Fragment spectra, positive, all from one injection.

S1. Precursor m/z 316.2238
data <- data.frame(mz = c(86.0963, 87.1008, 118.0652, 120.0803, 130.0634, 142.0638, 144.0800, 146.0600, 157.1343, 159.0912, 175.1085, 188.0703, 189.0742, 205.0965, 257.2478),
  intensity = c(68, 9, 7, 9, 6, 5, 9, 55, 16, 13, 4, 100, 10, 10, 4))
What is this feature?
C15H30N3O4+; most likely C15H29N3O4 as [M+H]+. No structure assigned. RT = 3.2 min.
Possible structures for C15H29N3O4 [M+H]+ (probability): Leu-Ala-Leu, CC(C)CC(N)C(=O)NC(C)C(=O)NC(CC(C)C)C(=O)O, p=0.13; Leu-Ala-Ile, CCC(C)C(NC(=O)C(C)NC(=O)C(N)CC(C)C)C(=O)O, p=0.04; Ile-Ala-Leu, CCC(C)C(N)C(=O)NC(C)C(=O)NC(CC(C)C)C(=O)O, p=0.04; Ile-Ala-Ile, CCC(C)C(N)C(=O)NC(C)C(=O)NC(C(=O)O)C(C)CC, p=0.03; not listed, p=0.76
Peak assignments: 86.0963 = C5H12N+; 118.0652 = C8H8N+; 120.0803 = C8H10N+; 144.0800 = C10H10N+; 146.0600 = C9H8NO+; 159.0912 = C10H11N2+

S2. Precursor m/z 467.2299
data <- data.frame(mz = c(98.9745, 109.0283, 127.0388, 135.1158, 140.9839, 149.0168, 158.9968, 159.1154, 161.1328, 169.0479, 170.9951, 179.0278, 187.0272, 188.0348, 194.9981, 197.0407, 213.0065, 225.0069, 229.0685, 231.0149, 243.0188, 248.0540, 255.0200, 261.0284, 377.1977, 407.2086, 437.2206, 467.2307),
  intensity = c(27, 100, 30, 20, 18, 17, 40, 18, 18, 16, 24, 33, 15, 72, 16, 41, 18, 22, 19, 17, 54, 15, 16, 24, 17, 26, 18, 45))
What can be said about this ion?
Losses from the precursor: C2H4O2 to 407.2086. Low-mass fragments fit 161.1328 C12H17+, 127.0388 C6H7O3+, 109.0283 C6H5O2+. RT = 6.2 min

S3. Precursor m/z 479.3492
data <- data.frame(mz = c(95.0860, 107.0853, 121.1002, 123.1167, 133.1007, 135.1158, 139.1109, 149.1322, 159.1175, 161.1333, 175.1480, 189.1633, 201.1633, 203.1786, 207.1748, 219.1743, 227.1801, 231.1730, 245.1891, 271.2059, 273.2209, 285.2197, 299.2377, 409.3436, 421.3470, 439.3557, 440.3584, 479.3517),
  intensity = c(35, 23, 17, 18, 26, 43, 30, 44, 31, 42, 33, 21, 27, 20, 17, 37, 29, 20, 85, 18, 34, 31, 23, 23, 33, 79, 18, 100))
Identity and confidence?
Low-mass fragments fit 149.1322 C11H17+, 133.1007 C10H13+, 123.1167 C9H15+, 107.0853 C8H11+, 95.0860 C7H11+. RT = 7.5 min

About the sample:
Organism or sample type: Acinonyx jubatus
MS platform: maXis
Method: C18 positive ESI maXis
Time: DAY 17
Material: feces
Health: healthy
Dataset: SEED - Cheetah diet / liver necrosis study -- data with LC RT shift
